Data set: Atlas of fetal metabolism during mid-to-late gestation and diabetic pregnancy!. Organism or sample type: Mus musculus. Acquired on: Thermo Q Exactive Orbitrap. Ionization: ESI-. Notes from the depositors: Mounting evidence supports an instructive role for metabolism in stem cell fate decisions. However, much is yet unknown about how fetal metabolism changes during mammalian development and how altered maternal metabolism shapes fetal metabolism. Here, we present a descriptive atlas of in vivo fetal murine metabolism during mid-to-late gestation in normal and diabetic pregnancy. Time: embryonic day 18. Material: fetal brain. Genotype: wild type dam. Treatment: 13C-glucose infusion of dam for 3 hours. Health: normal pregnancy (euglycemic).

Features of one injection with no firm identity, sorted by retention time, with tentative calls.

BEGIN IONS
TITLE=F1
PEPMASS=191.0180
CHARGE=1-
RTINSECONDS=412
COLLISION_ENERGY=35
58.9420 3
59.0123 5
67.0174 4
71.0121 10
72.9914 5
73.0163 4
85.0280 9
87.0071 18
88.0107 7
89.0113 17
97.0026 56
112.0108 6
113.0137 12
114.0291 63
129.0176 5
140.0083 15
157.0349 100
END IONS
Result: The ion is C6H7O7-. A better scan would help confirm this. Some main peaks are unassigned, so the spectrum may be mixed.

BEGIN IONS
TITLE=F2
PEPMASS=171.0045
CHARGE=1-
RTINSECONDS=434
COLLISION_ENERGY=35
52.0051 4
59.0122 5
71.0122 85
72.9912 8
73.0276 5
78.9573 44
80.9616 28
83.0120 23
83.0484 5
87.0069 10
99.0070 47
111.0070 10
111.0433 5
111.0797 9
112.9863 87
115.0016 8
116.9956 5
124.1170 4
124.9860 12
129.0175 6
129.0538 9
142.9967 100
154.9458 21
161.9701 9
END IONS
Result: The ion is C3H8O6P-. A better scan would help confirm this. Some main peaks are unassigned, so the spectrum may be mixed.

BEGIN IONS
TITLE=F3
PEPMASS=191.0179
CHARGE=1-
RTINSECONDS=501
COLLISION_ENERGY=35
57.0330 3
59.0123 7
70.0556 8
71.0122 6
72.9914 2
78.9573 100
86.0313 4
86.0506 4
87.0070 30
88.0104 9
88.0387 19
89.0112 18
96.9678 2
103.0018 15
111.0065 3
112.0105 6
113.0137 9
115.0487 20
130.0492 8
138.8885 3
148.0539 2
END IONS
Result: The ion is C6H7O7-. A better scan would help confirm this. Some main peaks are unassigned, so the spectrum may be mixed.

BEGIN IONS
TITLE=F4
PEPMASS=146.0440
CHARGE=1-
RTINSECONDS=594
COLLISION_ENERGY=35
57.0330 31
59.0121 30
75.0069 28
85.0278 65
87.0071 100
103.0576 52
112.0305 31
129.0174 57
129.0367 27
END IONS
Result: Neutral losses: NH3 to 129.0174. Ion formula probably C5H8NO4-. Some main peaks are unassigned, so the spectrum may be mixed.
